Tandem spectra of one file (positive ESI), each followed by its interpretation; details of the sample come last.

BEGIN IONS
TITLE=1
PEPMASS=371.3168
55.0563 12
59.0623 20
101.0604 16 C5H9O2+
111.0432 20 C6H7O2+
129.0538 100 C6H9O3+
147.0653 25 C6H11O4+
241.1788 31 C14H25O3+
259.1894 31 C14H27O4+
355.0627 16
371.3126 70 C22H43O4+ precursor
END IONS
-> Best ion formula, uncertain: C22H43O4+. The call may need more than this one scan. Eluted at 9 s.
Candidates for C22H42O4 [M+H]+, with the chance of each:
- Di(2-ethylhexyl) adipate, CCCCC(CC)COC(=O)CCCCC(=O)OCC(CC)CCCC, p=28%
- Dioctyl adipate, CCCCCCCCOC(=O)CCCCC(=O)OCCCCCCCC, p=5%
- something else, p=67%

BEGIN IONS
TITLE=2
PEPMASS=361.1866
101.0595 5 C5H9O2+
111.0437 7 C6H7O2+
129.0542 13 C6H9O3+
215.1267 100 C11H19O4+
233.1371 7 C11H21O5+
244.9530 5
279.1064 7 C11H19O8+ (C6H10 lost)
301.1371 4
343.1743 20 C17H27O7+ (H2O lost)
361.1843 16 C17H29O8+ precursor
END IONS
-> Best ion formula, uncertain: C17H29O8+. Eluted at 22 s.
Candidates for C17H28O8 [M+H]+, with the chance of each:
- CC(C)(COC(=O)CCCCC(=O)O)COC(=O)CCCCC(=O)O, p=26%
- 6-[5-(5-carboxypentanoyloxy)pentoxy]-6-oxohexanoic acid, O=C(O)CCCCC(=O)OCCCCCOC(=O)CCCCC(=O)O, p=9%
- 6-[2-(5-carboxypentanoyloxy)pentoxy]-6-oxohexanoic acid, CCCC(COC(=O)CCCCC(=O)O)OC(=O)CCCCC(=O)O, p=6%
- 6-[3-(5-carboxypentanoyloxy)pentoxy]-6-oxohexanoic acid, CCC(CCOC(=O)CCCCC(=O)O)OC(=O)CCCCC(=O)O, p=5%
- something else, p=54%

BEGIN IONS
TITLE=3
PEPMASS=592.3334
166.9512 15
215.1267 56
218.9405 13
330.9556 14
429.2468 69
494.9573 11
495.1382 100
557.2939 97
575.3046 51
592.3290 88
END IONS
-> Precursor loses NH3 to 575.3046, H2O + NH3 to 557.2939. Eluted at 24 s.

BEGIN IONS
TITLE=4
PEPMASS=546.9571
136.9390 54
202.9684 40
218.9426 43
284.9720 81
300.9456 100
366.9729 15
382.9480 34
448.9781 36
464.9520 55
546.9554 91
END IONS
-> Likely inorganic or metal-containing ion. Eluted at 26 s.

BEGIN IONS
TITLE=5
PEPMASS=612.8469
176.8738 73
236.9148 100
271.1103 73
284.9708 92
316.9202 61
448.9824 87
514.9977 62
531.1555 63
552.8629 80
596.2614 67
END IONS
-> Likely inorganic or metal-containing ion. A better scan would help confirm this. Eluted at 29 s.

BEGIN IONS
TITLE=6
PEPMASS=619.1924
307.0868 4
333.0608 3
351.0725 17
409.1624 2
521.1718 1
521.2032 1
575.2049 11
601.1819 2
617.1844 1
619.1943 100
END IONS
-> Precursor loses H2O to 601.1819. Tentative formulas, best first: C30H36O12P+, score 0.51; C32H31N2O11+, score 0.17. The first would be C30H35O12P as [M+H]+. If C30H36O12P+: main product ions: 601.1819 C30H34O11P+, 575.2049 C29H36O10P+, 521.1718 C29H30O7P+, 351.0725 C16H15O9+, 333.0608 C16H13O8+. Eluted at 29 s.

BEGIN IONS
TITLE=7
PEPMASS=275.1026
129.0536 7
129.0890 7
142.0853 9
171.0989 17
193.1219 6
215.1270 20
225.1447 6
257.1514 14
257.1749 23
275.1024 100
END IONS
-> No confident match or formula. Eluted at 30 s.

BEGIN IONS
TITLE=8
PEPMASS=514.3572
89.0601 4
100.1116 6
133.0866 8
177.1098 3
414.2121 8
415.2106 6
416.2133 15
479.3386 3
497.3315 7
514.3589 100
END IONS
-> Precursor loses NH3 to 497.3315. Small ions: 100.1116 C6H14N+, 89.0601 C4H9O2+. Possible markers: 89.0601 (polyethylene glycol unit). Eluted at 31 s.

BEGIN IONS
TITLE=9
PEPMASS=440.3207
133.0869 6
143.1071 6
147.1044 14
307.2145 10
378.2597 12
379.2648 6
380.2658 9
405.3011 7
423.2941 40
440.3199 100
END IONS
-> Precursor loses NH3 to 423.2941. Small ions: 143.1071 C8H15O2+. Eluted at 33 s.

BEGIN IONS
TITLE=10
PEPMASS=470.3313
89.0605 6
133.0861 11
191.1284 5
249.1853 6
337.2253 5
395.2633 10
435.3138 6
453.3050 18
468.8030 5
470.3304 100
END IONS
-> Precursor loses NH3 to 453.3050. Small ions: 133.0861 C6H13O3+, 89.0605 C4H9O2+. Possible markers: 133.0861 (polyethylene glycol unit), 89.0605 (polyethylene glycol unit). Eluted at 33 s.

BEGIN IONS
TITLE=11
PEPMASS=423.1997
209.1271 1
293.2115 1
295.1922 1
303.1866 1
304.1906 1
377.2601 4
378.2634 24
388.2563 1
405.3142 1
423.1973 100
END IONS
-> Best ion formula, uncertain: C20H32NaO8+. Another ion of the same compound would help confirm this. Eluted at 38 s.

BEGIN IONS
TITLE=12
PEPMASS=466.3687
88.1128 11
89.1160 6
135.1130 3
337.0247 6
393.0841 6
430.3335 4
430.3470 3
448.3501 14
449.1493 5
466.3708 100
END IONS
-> Precursor loses 2 H2O to 430.3470. Small ions: 88.1128 C5H14N+. Eluted at 41 s.

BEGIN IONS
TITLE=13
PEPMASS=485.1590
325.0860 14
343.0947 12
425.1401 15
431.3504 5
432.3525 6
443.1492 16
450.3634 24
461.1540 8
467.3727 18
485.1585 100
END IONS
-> Precursor loses C2H2O to 443.1492. Eluted at 48 s.

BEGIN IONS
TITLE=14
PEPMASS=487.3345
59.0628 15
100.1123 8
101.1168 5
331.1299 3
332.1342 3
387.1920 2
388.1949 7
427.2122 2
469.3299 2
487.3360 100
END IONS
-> Small ions: 100.1123 C6H14N+. Eluted at 49 s.

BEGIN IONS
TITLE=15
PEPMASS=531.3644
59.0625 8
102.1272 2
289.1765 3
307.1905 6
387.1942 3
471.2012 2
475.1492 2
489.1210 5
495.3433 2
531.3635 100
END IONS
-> Precursor loses 2 H2O to 495.3433. Small ions: 102.1272 C6H16N+. Eluted at 49 s.

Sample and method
Sample origin: Homo sapiens
Preparation in this study: Serum lipid extraction.
Study design: Serum lipidomics of patients with secondary progressive multiple sclerosis (SPMS) compared with benign multiple sclerosis (BMS). The aim is to find lipid biomarkers that distinguish SPMS from BMS. Pooled plasma, lipid standards and experiment pool runs serve as controls.
Run details: method: LC-QTOF positive mode; clinical group: benign multiple sclerosis; material: serum
Dataset: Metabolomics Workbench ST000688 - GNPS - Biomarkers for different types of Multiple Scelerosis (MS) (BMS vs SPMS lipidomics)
